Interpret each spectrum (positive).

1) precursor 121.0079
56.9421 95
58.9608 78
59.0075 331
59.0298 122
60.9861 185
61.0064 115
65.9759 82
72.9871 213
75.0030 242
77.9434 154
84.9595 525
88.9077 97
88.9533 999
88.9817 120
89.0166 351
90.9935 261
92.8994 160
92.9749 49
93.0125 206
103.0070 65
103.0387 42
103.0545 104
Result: Reads as inorganic or metal-containing ion. This scan alone may not settle the call. Estimated probability 0.78. Retention 491 s.

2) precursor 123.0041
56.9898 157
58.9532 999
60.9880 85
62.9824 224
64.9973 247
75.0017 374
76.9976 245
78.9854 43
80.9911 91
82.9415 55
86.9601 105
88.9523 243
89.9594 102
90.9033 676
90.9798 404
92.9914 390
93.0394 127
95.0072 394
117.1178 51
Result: Reads as inorganic or metal-containing ion. This scan alone may not settle the call. Estimated probability 0.78. Retention 491 s.

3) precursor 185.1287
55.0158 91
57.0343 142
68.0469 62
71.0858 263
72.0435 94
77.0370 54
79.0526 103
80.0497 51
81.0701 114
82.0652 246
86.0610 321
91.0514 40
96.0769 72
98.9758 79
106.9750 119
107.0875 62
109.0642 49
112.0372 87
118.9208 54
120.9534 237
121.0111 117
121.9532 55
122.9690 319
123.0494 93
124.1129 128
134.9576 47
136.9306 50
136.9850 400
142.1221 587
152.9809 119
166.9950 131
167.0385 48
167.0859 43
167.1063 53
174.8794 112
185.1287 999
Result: Ion C9H17N2O2+, likely [M+H]+ of C9H16N2O2; structure open. Retention 492 s.

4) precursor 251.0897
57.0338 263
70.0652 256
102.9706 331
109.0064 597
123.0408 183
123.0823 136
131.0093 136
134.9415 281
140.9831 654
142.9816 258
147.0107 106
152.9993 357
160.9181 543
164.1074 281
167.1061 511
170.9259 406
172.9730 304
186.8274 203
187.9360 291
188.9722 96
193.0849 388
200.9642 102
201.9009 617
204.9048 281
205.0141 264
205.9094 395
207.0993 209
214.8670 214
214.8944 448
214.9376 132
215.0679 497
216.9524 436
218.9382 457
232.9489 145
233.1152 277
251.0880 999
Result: Precursor loses 2 H2O to 215.0679, CO2 to 207.0993. No formula scored well. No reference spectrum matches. Retention 494 s.

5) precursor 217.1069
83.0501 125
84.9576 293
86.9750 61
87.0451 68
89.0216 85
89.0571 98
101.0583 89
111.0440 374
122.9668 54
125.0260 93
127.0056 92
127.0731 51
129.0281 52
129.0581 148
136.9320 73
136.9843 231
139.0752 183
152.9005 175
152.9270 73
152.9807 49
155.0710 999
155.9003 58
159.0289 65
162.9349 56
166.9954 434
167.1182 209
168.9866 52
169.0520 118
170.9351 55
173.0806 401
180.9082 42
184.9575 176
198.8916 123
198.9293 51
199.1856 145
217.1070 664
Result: Ion formula probably C9H14N4NaO+. Retention 495 s.

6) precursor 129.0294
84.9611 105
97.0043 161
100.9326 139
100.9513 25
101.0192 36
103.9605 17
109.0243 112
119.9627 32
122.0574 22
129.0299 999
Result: Reads as inorganic or metal-containing ion. This scan alone may not settle the call. Estimated probability 0.71. Retention 498 s.

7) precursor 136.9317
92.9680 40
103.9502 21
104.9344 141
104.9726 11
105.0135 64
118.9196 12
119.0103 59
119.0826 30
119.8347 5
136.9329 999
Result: Reads as inorganic or metal-containing ion. Estimated probability 0.65. Retention 502 s.

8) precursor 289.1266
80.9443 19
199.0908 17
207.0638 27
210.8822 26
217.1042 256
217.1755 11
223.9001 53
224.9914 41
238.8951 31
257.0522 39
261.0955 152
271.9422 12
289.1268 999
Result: Ion C11H22NaO7+, likely [M+Na]+ of C11H22O7; structure open. This scan alone may not settle the call. Estimated probability 0.86. Retention 504 s.
Ranked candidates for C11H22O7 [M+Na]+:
- CCOC(=O)OCCOCCOCCOCCO (in silico), p=0.12
- O=C(O)CCOCCOCCOCCOCCO (in silico), p=0.03
- none of these, p=0.85
Assigned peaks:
- 217.1042: C8H18NaO5+ (loss of C3H4O2)
- 261.0955: C9H18NaO7+ (loss of C2H4)
- 289.1268: C11H22NaO7+ (precursor)

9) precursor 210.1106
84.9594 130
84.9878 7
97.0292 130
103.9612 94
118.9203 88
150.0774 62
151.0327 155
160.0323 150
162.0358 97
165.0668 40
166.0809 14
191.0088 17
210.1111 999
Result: Ion formula probably C9H17NNaO3+. This ion alone may not settle the call. Retention 507 s.

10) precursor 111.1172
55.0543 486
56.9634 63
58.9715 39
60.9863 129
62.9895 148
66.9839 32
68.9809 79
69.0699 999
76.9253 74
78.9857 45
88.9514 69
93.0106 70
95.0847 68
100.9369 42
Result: Ion C8H15+, likely [M+H-H2O]+ of C8H16O; structure open. This scan alone may not settle the call. Estimated probability 0.85. Retention 507 s.
Ranked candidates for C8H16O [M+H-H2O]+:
- Octanal, CCCCCCCC=O, p=0.20
- 1-Octen-3-ol, C=CC(O)CCCCC, p=0.10
- 2-Octanone, CCCCCCC(C)=O, p=0.05
- none of these, p=0.65
Assigned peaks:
- 55.0543: C4H7+ (loss of C4H8)
- 69.0699: C5H9+ (loss of C3H6)

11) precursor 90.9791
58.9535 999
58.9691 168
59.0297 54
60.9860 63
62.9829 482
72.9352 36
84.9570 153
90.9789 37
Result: Reads as inorganic or metal-containing ion. Estimated probability 0.80. Retention 515 s.

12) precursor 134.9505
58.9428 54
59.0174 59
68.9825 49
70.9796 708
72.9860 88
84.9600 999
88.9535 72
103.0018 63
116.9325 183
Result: Reads as inorganic or metal-containing ion. Estimated probability 0.80. Retention 515 s.

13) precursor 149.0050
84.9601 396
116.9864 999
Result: Reads as inorganic or metal-containing ion. Estimated probability 0.80. Retention 518 s.

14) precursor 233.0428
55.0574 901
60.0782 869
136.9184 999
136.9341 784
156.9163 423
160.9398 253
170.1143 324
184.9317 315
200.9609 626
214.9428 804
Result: Reads as inorganic or metal-containing ion. Estimated probability 0.65. Retention 520 s.

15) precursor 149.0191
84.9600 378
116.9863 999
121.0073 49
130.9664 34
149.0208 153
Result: Reads as inorganic or metal-containing ion. Estimated probability 0.80. Retention 520 s.

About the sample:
Source: Mus musculus
MS platform: 6545 Q-TOF LC/MS
Health: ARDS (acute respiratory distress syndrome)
Extract: chloroform-methanol-water (1:3:1)
Material: bronchoalveolar lavage fluid
Latitude and longitude as deposited: 40.00 N, 83.02 W
Treatment: sham
Study: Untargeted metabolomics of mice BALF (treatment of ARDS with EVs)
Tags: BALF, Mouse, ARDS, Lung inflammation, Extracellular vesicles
